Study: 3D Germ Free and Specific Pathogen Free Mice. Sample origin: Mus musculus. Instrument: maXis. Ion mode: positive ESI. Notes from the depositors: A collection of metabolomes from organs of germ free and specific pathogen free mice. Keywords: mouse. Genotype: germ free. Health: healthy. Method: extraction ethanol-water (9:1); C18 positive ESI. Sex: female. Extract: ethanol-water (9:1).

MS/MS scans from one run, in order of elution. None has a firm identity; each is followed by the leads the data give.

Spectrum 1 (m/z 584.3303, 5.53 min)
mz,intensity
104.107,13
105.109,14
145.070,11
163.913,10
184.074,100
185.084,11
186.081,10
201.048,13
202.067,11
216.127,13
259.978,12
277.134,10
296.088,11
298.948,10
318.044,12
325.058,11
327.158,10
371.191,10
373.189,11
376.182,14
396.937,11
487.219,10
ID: Best ion formula, uncertain: C30H51NO8P+. This scan alone may not settle the call. Confidence 0.71.
Fragment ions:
  373.189: C21H27NO5+•
  327.158: C13H28O7P+
  296.088: C10H19NO7P+
  185.084: C12H11NO+•
  104.107: C5H14NO+

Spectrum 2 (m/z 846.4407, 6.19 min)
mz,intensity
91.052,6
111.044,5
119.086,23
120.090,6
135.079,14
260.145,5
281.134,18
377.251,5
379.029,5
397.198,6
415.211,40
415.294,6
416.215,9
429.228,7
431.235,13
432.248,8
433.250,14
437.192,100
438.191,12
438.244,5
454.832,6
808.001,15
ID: Best ion formula, uncertain: C48H64NO12+. This ion alone may not settle the call. Confidence 0.77.
Fragment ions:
  438.244: C30H32NO2+
  438.191: C25H28NO6+
  437.192: C33H25O+
  433.250: C32H33O+
  431.235: C32H31O+
  429.228: C25H33O6+
  415.211: C24H31O6+
  379.029: C16H11O11+
  281.134: C22H17+
  260.145: C19H18N+
  119.086: C9H11+
  111.044: C6H7O2+

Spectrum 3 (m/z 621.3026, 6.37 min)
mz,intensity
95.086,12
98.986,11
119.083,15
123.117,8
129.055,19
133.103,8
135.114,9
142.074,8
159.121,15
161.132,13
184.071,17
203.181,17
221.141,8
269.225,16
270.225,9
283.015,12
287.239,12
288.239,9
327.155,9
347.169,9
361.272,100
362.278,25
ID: Best ion formula, uncertain: C34H46NaO9+. Confidence 0.81.
Fragment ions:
  161.132: C12H17+
  129.055: C6H9O3+
  123.117: C9H15+
  95.086: C7H11+

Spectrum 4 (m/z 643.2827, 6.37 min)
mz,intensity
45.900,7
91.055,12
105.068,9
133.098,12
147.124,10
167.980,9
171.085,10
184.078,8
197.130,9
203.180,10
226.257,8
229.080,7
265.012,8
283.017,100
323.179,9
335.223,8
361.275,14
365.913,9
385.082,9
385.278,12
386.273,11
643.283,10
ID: A weak lead: LPI 20:4, C29H49O12P, [M+Na]+. This scan alone may not settle the call. Confidence 0.53.
Fragment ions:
  643.283: C29H49NaO12P+ (precursor)
  361.275: C23H37O3+
  335.223: C20H31O4+
  323.179: C25H23+
  203.180: C15H23+
  91.055: C7H7+

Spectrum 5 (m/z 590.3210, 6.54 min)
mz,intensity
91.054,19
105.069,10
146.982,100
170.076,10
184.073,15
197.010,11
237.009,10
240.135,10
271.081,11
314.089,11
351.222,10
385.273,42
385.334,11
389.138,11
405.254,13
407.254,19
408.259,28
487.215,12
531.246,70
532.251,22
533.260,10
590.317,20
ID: Likely the lipid LPC 22:6 (C30H50NO7P, [M+Na]+). Confidence 0.74.
Fragment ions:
  590.317: C30H50NNaO7P+ (precursor)
  533.260: C27H43NaO7P+
  531.246: C27H41NaO7P+
  389.138: C18H25NNaO5P+•
  385.334: C26H43NO+•
  146.982: C2H5NaO4P+
  105.069: C8H9+
  91.054: C7H7+

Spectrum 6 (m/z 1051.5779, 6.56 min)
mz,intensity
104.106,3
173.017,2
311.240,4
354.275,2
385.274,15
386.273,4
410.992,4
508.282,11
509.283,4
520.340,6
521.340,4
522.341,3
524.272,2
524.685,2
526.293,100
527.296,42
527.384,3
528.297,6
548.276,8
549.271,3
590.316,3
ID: Best ion formula, uncertain: C54H89N2O14P2+. Much of the strong signal is not assigned to this ion.

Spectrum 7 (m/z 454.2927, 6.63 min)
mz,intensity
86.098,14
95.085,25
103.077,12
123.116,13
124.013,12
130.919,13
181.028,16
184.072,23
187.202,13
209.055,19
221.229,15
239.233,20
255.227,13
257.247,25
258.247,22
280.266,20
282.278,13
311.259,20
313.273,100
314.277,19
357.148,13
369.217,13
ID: Best ion formula, uncertain: C21H45NO7P+.

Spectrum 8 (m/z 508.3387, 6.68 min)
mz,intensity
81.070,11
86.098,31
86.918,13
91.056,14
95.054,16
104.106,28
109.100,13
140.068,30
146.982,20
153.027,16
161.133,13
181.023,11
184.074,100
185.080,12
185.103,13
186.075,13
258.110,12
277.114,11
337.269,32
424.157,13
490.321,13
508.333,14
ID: Composition C25H51NO7P+; not identified further.

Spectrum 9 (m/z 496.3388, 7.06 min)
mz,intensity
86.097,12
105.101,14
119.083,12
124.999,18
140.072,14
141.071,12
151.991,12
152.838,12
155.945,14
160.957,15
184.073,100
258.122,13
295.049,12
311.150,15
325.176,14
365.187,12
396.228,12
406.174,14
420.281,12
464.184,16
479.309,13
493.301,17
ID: Best ion formula, uncertain: C24H51NO7P+.

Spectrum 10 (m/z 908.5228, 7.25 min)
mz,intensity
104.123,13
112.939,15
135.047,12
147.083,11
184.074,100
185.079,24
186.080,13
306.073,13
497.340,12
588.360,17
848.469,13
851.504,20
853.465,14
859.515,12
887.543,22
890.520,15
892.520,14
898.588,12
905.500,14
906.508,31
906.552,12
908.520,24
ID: Best ion formula, uncertain: C46H80NNaO13P+. This ion alone may not settle the call.

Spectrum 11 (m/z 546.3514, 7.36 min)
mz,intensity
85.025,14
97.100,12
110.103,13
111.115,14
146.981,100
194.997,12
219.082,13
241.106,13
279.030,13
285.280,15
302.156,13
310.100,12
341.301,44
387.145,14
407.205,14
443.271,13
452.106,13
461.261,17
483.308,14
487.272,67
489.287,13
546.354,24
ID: A weak lead: LPC 18:0 or its isomer PC O-18:0, C26H54NO7P, [M+Na]+.

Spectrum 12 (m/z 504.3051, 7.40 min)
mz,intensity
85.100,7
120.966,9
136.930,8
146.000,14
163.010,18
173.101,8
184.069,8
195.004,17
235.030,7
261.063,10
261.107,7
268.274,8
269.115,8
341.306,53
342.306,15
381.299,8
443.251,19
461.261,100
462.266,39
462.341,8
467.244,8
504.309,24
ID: Likely the lipid LPE 18:0 (C23H48NO7P, [M+Na]+). Confidence 0.74.
Fragment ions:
  504.309: C23H48NNaO7P+ (precursor)
  461.261: C21H43NaO7P+
  443.251: C21H41NaO6P+
  381.299: C21H42NaO4+
  341.306: C21H41O3+
  195.004: C3H9NaO6P+
  146.000: C4H5NO3P+

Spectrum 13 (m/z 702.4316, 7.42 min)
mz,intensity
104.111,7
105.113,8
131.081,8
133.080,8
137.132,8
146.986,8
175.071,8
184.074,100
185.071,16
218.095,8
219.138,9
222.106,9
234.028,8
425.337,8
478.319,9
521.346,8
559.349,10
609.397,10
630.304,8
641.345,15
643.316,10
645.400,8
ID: Best ion formula, uncertain: C36H65NO10P+. Likely class: Glycerophospholipids. Confidence 0.57.
Fragment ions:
  521.346: C30H49O7+
  425.337: C22H50O5P+
  219.138: C14H19O2+
  218.095: C9H17NO3P+
  137.132: C10H17+

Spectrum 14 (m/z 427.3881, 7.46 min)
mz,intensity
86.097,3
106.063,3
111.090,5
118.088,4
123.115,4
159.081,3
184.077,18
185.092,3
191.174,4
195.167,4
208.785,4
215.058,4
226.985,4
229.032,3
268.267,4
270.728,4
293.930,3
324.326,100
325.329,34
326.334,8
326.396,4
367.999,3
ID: Likely formula C25H50N2O3 ([M+H]+, ion C25H51N2O3+). Likely class: Carboxylic acids and derivatives. Confidence 0.87.
Fragment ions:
  324.326: C21H42NO+
Ranked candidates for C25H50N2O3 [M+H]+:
  45% carboxymethyl-dimethyl-[3-(octadecanoylamino)propyl]azanium, CCCCCCCCCCCCCCCCCC(=O)NCCC[N+](C)(C)CC(=O)[O-]
  11% CC(C)CCCCCCCCCCCCCCC(=O)NCCC[N+](C)(C)CC(=O)[O-]
  44% other

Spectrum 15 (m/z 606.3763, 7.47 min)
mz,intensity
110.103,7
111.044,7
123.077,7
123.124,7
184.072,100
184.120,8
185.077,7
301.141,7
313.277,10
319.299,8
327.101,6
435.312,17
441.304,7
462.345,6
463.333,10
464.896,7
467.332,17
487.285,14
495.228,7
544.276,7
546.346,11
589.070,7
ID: Best ion formula, uncertain: C30H57NO9P+. Likely class: Glycerophospholipids. Confidence 0.79.
Fragment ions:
  463.333: C28H48O3P+
  435.312: C26H43O5+
  319.299: C22H39O+
  313.277: C22H35N+•
  301.141: C11H26O7P+
  111.044: C6H7O2+

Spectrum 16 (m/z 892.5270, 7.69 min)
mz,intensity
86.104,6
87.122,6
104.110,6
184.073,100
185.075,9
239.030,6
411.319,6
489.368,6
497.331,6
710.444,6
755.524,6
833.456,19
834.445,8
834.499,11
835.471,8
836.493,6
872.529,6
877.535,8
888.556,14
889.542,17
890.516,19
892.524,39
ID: Best ion formula, uncertain: C46H80NNaO12P+. This ion alone may not settle the call. Confidence 0.61.
Fragment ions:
  835.471: C43H73NaO12P+
  833.456: C43H71NaO12P+

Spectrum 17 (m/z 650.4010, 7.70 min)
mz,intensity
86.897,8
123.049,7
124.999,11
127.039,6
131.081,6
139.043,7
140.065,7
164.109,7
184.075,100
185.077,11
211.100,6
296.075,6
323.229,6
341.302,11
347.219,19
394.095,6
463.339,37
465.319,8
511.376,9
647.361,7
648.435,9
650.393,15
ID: Best ion formula, uncertain: C32H61NO10P+. This scan alone may not settle the call. Confidence 0.69.
Fragment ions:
  511.376: C26H56O7P+
  465.319: C27H45O6+
  463.339: C28H47O5+
  296.075: C6H19NO10P+
  127.039: C6H7O3+
  124.999: C2H6O4P+

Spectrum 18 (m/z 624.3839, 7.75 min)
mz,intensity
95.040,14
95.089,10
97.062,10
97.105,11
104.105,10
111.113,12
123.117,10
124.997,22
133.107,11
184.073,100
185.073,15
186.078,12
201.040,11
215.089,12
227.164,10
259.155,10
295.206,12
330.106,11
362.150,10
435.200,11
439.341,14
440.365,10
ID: Best ion formula, uncertain: C30H59NO10P+. This scan alone may not settle the call. Confidence 0.67.
Fragment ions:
  439.341: C26H47O5+
  435.200: C19H34NO8P+•
  362.150: C16H27O7P+•
  295.206: C21H27O+
  259.155: C13H23O5+
  227.164: C13H23O3+
  201.040: C8H9O6+
  123.117: C9H15+

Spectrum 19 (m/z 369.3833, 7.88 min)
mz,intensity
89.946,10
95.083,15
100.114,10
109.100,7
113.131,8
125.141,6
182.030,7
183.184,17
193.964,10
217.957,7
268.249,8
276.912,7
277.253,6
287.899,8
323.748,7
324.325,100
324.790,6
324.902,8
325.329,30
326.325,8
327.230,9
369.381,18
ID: Likely formula C23H48N2O ([M+H]+, ion C23H49N2O+). Confidence 0.73.
Fragment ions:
  369.381: C23H49N2O+ (precursor)
  324.325: C21H42NO+
Ranked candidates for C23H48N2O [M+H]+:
  46% Stearamidopropyl dimethylamine, CCCCCCCCCCCCCCCCCC(=O)NCCCN(C)C
  12% N-[3-(dimethylamino)propyl]-16-methylheptadecanamide, CC(C)CCCCCCCCCCCCCCC(=O)NCCCN(C)C
  5% N-[1-(dimethylamino)propan-2-yl]octadecanamide, CCCCCCCCCCCCCCCCCC(=O)NC(C)CN(C)C
  37% other

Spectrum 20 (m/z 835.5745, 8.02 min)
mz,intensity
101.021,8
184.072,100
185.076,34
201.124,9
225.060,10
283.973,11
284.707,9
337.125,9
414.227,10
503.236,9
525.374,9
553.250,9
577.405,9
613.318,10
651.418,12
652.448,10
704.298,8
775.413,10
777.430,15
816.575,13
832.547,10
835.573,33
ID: Best ion formula, uncertain: C43H84N2O11P+. This scan alone may not settle the call. Confidence 0.71.
Fragment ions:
  835.573: C43H84N2O11P+ (precursor)
  553.250: C23H42N2O11P+
  503.236: C19H40N2O11P+
  225.060: C7H13O8+
  201.124: C9H17N2O3+

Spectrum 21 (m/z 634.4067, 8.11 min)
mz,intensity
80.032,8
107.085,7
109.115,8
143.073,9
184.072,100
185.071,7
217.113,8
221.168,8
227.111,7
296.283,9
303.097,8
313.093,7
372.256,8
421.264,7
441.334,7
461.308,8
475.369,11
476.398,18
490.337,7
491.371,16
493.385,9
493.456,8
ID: Best ion formula, uncertain: C32H61NO9P+. This scan alone may not settle the call. Confidence 0.77.
Fragment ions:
  491.371: C30H51O5+
  107.085: C8H11+

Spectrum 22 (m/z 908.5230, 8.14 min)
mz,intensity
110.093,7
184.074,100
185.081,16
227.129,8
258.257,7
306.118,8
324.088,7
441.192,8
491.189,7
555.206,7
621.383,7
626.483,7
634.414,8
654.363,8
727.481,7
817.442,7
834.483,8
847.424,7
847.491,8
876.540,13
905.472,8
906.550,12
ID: Best ion formula, uncertain: C46H80NNaO13P+. This ion alone may not settle the call. Confidence 0.69.
Fragment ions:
  324.088: C18H14NO5+
  306.118: C12H20NO8+
  227.129: C12H19O4+
  185.081: C9H13O4+
